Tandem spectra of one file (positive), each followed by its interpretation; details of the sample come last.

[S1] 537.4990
78.0110:44 81.0708:49[C6H9+] 85.0868:44 93.0700:197[C7H9+] 109.1016:55[C8H13+] 133.1011:145[C10H13+] 151.1119:205[C10H15O+] 155.9179:45 167.0561:68 179.1218:51 281.2953:269[C18H37N2+] 282.2792:999[C18H36NO+] 299.0647:83 299.3061:140[C18H39N2O+] 300.0617:70 371.6554:52 432.3847:58
Annotation: Tentative composition C33H65N2O3+. Estimated probability 0.64. Retention 712 s.

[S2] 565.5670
281.2954:288[C18H37N2+] 282.2794:999[C18H36NO+] 299.3062:185[C18H39N2O+] 309.3267:290[C20H41N2+] 310.3107:953[C20H40NO+] 327.3372:158[C20H43N2O+] 565.5666:113[C36H73N2O2+ precursor]
Annotation: Likely N-[2-(hexadecanoylamino)ethyl]octadecanamide, CCCCCCCCCCCCCCCCCC(=O)NCCNC(=O)CCCCCCCCCCCCCCC or a close isomer (C36H72N2O2, [M+H]+). Estimated probability 0.73. Retention 714 s.
Ranked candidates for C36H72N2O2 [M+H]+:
- N-[2-(hexadecanoylamino)ethyl]octadecanamide, CCCCCCCCCCCCCCCCCC(=O)NCCNC(=O)CCCCCCCCCCCCCCC, p=73%
- none of these, p=27%

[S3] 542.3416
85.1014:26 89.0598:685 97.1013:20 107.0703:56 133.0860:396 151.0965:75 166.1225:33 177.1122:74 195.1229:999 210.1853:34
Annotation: Small ions: 151.0965 C6H15O4+, 133.0860 C6H13O3+, 107.0703 C4H11O3+, 89.0598 C4H9O2+. Formula: undetermined. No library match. Retention 715 s.

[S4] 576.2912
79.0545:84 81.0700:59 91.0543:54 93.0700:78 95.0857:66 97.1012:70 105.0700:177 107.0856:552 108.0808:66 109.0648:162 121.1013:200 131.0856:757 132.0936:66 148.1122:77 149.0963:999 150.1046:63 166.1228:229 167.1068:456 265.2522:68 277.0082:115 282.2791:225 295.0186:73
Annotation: Small ions: 167.1068 C10H15O2+, 166.1228 C10H16NO+, 149.0963 C10H13O+, 148.1122 C10H14N+, 131.0856 C10H11+, 121.1013 C9H13+, 109.0648 C7H9O+, 108.0808 C7H10N+, 107.0856 C8H11+, 105.0700 C8H9+, 97.1012 C7H13+, 95.0857 C7H11+, 93.0700 C7H9+, 91.0543 C7H7+, 81.0700 C6H9+, 79.0545 C6H7+. Candidate ion formulas, none certain: C25H48NNaO10P+ 0.09. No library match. Retention 715 s.

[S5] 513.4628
81.0701:24 83.0606:39 95.0858:95[C7H11+] 97.1012:41[C7H13+] 111.0442:48[C6H7O2+] 112.0870:24 113.0712:30 123.0802:29 129.0549:25 140.1071:266[C8H14NO+] 141.0907:22 172.1333:999[C9H18NO2+] 200.1649:52[C11H22NO2+] 201.1123:47[C10H17O4+] 215.1282:30 282.2811:27 404.3523:21 436.3786:154[C27H50NO3+ (C3H11NO lost)]
Annotation: Tentative composition C30H61N2O4+. Another ion of the same compound would help confirm this. Estimated probability 0.75. Retention 717 s.

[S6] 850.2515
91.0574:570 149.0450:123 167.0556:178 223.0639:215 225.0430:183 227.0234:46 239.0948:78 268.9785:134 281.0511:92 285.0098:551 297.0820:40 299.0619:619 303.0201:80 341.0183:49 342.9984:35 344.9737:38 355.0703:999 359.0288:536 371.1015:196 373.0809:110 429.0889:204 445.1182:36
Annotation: Likely siloxane background ion. Estimated probability 0.95. Retention 721 s.

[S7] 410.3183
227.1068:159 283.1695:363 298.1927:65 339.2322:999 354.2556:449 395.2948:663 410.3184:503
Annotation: Losses from the precursor: C4H8 to 354.2556. Candidate ion formulas, none certain: C24H45NO2P+ 0.10. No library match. Retention 722 s.

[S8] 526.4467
81.0701:92[C6H9+] 83.0861:114[C6H11+] 89.0600:338 93.0699:142[C7H9+] 95.0856:104[C7H11+] 107.0854:97[C8H11+] 109.1013:113[C8H13+] 117.0547:239[C5H9O3+] 117.0914:125[C6H13O2+] 126.1028:193 133.0854:116 133.1013:238[C10H13+] 151.1120:161[C10H15O+] 169.1225:87[C10H17O2+] 179.0913:75[C7H15O5+] 193.1441:118[C9H21O4+] 245.1515:999 245.2273:113[C18H29+] 263.2385:152 264.1991:77 327.2036:90 481.3889:213[C29H53O5+ (C2H7N lost)]
Annotation: Tentative composition C31H60NO5+. A better scan would help confirm this. Estimated probability 0.86. Retention 724 s.

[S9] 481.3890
81.0450:999 81.0701:154[C6H9+] 83.0857:97[C6H11+] 91.0542:58[C7H7+] 93.0701:113[C7H9+] 95.0856:102[C7H11+] 97.1013:85[C7H13+] 105.0700:57[C8H9+] 107.0857:100[C8H11+] 109.1013:212[C8H13+] 111.0442:55[C6H7O2+] 111.1170:48[C8H15+] 121.1019:54[C9H13+] 123.1169:119[C9H15+] 133.1013:263[C10H13+] 151.1119:205[C10H15O+] 169.1226:59[C10H17O2+] 245.2268:141[C18H29+] 263.2373:107[C18H31O+] 281.2478:62[C18H33O2+] 299.2581:113[C18H35O3+ (C11H18O2 lost)] 481.3945:270[C29H53O5+ precursor]
Annotation: Tentative composition C29H53O5+. Another ion of the same compound would help confirm this. Estimated probability 0.78. Retention 725 s.

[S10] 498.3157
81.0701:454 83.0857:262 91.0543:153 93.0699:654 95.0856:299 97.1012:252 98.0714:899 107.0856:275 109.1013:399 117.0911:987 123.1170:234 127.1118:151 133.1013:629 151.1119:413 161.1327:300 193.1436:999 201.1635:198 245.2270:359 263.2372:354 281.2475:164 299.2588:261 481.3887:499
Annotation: Small ions: 161.1327 C12H17+, 151.1119 C10H15O+, 133.1013 C10H13+, 127.1118 C8H15O+, 123.1170 C9H15+, 117.0911 C6H13O2+, 109.1013 C8H13+, 107.0856 C8H11+, 98.0714 C4H8N3+, 97.1012 C7H13+, 95.0856 C7H11+, 93.0699 C7H9+, 91.0543 C7H7+, 83.0857 C6H11+, 81.0701 C6H9+. Formula: undetermined. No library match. Retention 727 s.

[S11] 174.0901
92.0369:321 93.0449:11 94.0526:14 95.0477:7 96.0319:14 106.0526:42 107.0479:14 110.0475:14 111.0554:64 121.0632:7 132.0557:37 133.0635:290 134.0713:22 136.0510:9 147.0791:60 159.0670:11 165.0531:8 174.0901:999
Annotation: Losses from the precursor: HCN to 147.0791. Small ions: 134.0713 C7H8N3+, 132.0557 C7H6N3+. Formula: undetermined. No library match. Retention 728 s.

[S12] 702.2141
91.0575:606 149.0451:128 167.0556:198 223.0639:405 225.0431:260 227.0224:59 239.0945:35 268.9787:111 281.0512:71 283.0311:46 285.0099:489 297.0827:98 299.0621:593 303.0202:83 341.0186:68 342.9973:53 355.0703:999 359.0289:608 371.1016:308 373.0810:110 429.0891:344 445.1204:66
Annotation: Likely siloxane background ion. Estimated probability 0.95. Retention 729 s.

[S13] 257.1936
77.0058:38[C2H5OS+ (C13H24 lost)] 81.0701:107[C6H9+ (C9H20OS lost)] 83.0858:49[C6H11+ (C9H18OS lost)] 87.0261:11[C4H7S+ (C11H22O lost)] 91.0214:15[C3H7OS+ (C12H22 lost)] 93.0699:14[C7H9+ (C8H20OS lost)] 95.0156:11 95.0856:125[C7H11+ (C8H18OS lost)] 97.1012:57[C7H13+ (C8H16OS lost)] 105.0372:12[C4H9OS+ (C11H20 lost)] 109.1014:105[C8H13+ (C7H16OS lost)] 111.1170:41[C8H15+ (C7H14OS lost)] 121.1012:11[C9H13+ (C6H16OS lost)] 123.1169:48[C9H15+ (C6H14OS lost)] 125.1327:18[C9H17+ (C6H12OS lost)] 133.0681:21[C6H13OS+ (C9H16 lost)] 135.1164:11[C10H15+ (C5H14OS lost)] 137.1324:27[C10H17+ (C5H12OS lost)] 147.0837:13[C7H15OS+ (C8H14 lost)] 207.2110:15[C15H27+ (H2OS lost)] 216.1233:11 257.1935:999[C15H29OS+ precursor]
Annotation: Likely formula C15H28OS ([M+H]+, ion C15H29OS+). Estimated probability 0.89. Retention 730 s.

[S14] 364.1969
83.0492:24 100.0758:41 101.0598:167[C5H9O2+] 111.0442:380[C6H7O2+] 129.0547:509 147.0654:370[C6H11O4+] 183.1017:105[C10H15O3+ (C6H15NO5 lost)] 201.1123:999[C10H17O4+ (C6H13NO4 lost)] 329.1603:61[C16H25O7+ (H2O + NH3 lost)]
Annotation: Tentatively 6-[4-(5-carboxypentanoyloxy)butoxy]-6-oxohexanoic acid, O=C(O)CCCCC(=O)OCCCCOC(=O)CCCCC(=O)O or a related isomer (C16H26O8, [M+NH4]+). Class: Carboxylic acids and derivatives. Estimated probability 0.51. Retention 732 s.
Ranked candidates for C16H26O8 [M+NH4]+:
- 6-[4-(5-carboxypentanoyloxy)butoxy]-6-oxohexanoic acid, O=C(O)CCCCC(=O)OCCCCOC(=O)CCCCC(=O)O, p=37%
- 6-[3-(5-carboxypentanoyloxy)butoxy]-6-oxohexanoic acid, CC(CCOC(=O)CCCCC(=O)O)OC(=O)CCCCC(=O)O, p=15%
- none of these, p=48%

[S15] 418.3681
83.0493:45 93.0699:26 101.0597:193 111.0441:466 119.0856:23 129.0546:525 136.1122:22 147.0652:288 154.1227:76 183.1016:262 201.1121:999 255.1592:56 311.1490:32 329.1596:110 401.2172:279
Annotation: Composition C27H48NO2+; not identified further. A better scan would help confirm this. Some main peaks are unassigned, so the spectrum may be mixed. Retention 738 s.

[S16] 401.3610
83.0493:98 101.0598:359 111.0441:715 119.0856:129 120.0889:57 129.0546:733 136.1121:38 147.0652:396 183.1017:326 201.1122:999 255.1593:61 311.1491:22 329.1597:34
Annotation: Composition C27H46NO+; not identified further. The selected precursor is its M+1 isotope peak. Retention 738 s.

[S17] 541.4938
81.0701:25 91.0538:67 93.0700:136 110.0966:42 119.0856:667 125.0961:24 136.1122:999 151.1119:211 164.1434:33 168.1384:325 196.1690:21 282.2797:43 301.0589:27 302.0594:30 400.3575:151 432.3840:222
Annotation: Candidate ion formulas, none certain: C32H65N2O4+ 0.65. If C32H65N2O4+: assigned ions: 282.2797 C18H36NO+, 168.1384 C10H18NO+, 151.1119 C10H15O+, 136.1122 C9H14N+, 119.0856 C9H11+, 110.0966 C7H12N+, 93.0700 C7H9+, 91.0538 C7H7+. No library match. Retention 739 s.

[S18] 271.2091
77.0058:55[C2H5OS+ (C14H26 lost)] 81.0701:94[C6H9+ (C10H22OS lost)] 83.0857:95[C6H11+ (C10H20OS lost)] 85.1013:48[C6H13+ (C10H18OS lost)] 91.0213:23[C3H7OS+ (C13H24 lost)] 93.0700:22[C7H9+ (C9H22OS lost)] 95.0855:130[C7H11+ (C9H20OS lost)] 97.1012:112[C7H13+ (C9H18OS lost)] 103.0754:105 105.0371:25[C4H9OS+ (C12H22 lost)] 107.0853:29[C8H11+ (C8H20OS lost)] 109.1012:115[C8H13+ (C8H18OS lost)] 111.1169:62[C8H15+ (C8H16OS lost)] 117.0911:54 121.1013:24[C9H13+ (C7H18OS lost)] 123.1168:64[C9H15+ (C7H16OS lost)] 125.1324:21[C9H17+ (C7H14OS lost)] 135.1171:26[C10H15+ (C6H16OS lost)] 137.1328:35[C10H17+ (C6H14OS lost)] 149.1326:21[C11H17+ (C5H14OS lost)] 151.1481:23[C11H19+ (C5H12OS lost)] 271.2094:999[C16H31OS+ precursor]
Annotation: Likely formula C16H30OS ([M+H]+, ion C16H31OS+). A better scan would help confirm this. Estimated probability 0.82. Retention 740 s.

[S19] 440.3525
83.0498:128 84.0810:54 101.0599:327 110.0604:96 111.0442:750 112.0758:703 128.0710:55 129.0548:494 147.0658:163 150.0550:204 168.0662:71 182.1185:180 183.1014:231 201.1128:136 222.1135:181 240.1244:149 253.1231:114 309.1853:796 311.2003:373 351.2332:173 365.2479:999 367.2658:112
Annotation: Tentative composition C29H46NO2+. Another ion of the same compound would help confirm this. Retention 741 s.

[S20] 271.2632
77.0058:274 81.0701:634[C6H9+ (C11H26O2 lost)] 83.0858:578[C6H11+ (C11H24O2 lost)] 85.1013:123[C6H13+ (C11H22O2 lost)] 91.0211:152 95.0856:863[C7H11+ (C10H24O2 lost)] 97.1012:614[C7H13+ (C10H22O2 lost)] 103.0754:295[C5H11O2+ (C12H24 lost)] 105.0367:116 107.0854:115[C8H11+ (C9H24O2 lost)] 109.1012:635[C8H13+ (C9H22O2 lost)] 111.1170:314[C8H15+ (C9H20O2 lost)] 117.0910:190[C6H13O2+ (C11H22 lost)] 119.0527:167 121.1014:166[C9H13+ (C8H22O2 lost)] 123.1168:485[C9H15+ (C8H20O2 lost)] 124.0867:112 133.0679:190 135.1162:133[C10H15+ (C7H20O2 lost)] 137.1329:276[C10H17+ (C7H18O2 lost)] 221.2265:124[C16H29+ (CH6O2 lost)] 271.2617:999[C17H35O2+ precursor]
Annotation: A weak lead: FA 16:0 methyl ester, C17H34O2, [M+H]+. Estimated probability 0.53. Retention 742 s.

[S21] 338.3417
81.0701:361[C6H9+] 83.0857:597[C6H11+] 85.1014:134[C6H13+] 93.0700:151[C7H9+] 95.0856:401[C7H11+] 97.0649:158[C6H9O+] 97.1013:545[C7H13+] 100.0758:163[C5H10NO+] 107.0856:193[C8H11+] 109.1013:274[C8H13+] 111.0806:164[C7H11O+] 111.1170:267[C8H15+] 114.0914:210[C6H12NO+] 121.1013:250[C9H13+] 123.1169:145[C9H15+] 125.0963:116[C8H13O+] 135.1170:340[C10H15+] 149.1327:214[C11H17+ (C11H27NO lost)] 163.1483:115[C12H19+ (C10H25NO lost)] 303.3050:368[C22H39+ (H2O + NH3 lost)] 321.3156:447[C22H41O+ (NH3 lost)] 338.3425:999[C22H44NO+ precursor]
Annotation: Likely formula C22H43NO ([M+H]+, ion C22H44NO+). Class: Fatty Acyls. Estimated probability 0.98. Retention 745 s.

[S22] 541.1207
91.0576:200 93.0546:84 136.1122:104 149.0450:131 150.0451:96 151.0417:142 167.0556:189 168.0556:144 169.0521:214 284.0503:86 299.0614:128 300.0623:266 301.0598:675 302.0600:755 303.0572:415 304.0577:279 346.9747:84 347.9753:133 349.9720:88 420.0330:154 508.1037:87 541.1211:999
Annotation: Small ions: 168.0556 C10H6N3+, 149.0450 C5H9O5+, 136.1122 C9H14N+, 93.0546 C3H9O3+. Formula: undetermined. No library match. Retention 746 s.

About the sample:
Source given for the study: environmental samples
Mass spectrometer: Q Exactive
Study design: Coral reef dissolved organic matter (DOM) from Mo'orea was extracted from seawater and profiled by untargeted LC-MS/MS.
Setting: coral reef, Mo'orea
Material: seawater DOM (PPL extract)
Method: Q Exactive LC-MS/MS, PPL extract
Study: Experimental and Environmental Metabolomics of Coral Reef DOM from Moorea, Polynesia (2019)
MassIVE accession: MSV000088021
